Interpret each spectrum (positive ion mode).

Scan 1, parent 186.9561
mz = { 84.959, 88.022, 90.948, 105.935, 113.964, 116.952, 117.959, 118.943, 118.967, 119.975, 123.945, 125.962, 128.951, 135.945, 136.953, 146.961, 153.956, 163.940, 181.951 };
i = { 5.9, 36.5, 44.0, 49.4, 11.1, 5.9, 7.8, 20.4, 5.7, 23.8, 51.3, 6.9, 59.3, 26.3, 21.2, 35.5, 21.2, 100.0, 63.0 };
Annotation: Likely inorganic or metal-containing ion. (p = 0.80). Elutes at 0.8 min.

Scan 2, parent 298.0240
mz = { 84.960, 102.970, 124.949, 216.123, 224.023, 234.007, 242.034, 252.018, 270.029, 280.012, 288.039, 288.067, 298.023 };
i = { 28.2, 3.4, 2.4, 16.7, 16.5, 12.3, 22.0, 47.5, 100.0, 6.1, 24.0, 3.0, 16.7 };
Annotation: Losses from the precursor: CO to 270.029, CH2O2 to 252.018, C2H2O3 to 224.023. No formula scored well. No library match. Elutes at 2.1 min.

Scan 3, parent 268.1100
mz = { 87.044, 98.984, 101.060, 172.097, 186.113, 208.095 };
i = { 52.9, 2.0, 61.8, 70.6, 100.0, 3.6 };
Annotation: By mass alone: 101.060 C5H9O2+, 87.044 C4H7O2+. Candidate ion formulas, none certain: C13H19NO3P+ (91% of fragment height). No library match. Elutes at 6.0 min.

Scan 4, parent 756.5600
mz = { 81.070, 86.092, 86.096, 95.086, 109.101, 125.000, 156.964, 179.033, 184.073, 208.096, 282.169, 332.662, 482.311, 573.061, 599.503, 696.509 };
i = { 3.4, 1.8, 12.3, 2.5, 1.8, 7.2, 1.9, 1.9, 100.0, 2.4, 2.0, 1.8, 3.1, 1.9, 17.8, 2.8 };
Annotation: By mass alone: 86.096 C5H12N+. Candidate ion formulas, none certain: C40H79NNaO10+ (78% of fragment height). If right, neutral C40H79NO10, [M+Na]+. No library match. Elutes at 6.0 min.

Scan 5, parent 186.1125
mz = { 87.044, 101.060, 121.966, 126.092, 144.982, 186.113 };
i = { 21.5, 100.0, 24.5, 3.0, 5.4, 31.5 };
ann = ["C4H7O2+", "C5H9O2+", "", "", "", "precursor"]
Annotation: The ion is C9H16NO3+. This scan alone may not settle the call. (p = 0.97). Elutes at 6.4 min.

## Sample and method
Organism or sample type: Zea mays, Bacillus subtilis
Acquired on: Q-Exactive
Preparation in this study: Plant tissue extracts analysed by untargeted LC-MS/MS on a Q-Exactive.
Time: time point T3
Material: root
Title: Corn Time Laps II
Tags: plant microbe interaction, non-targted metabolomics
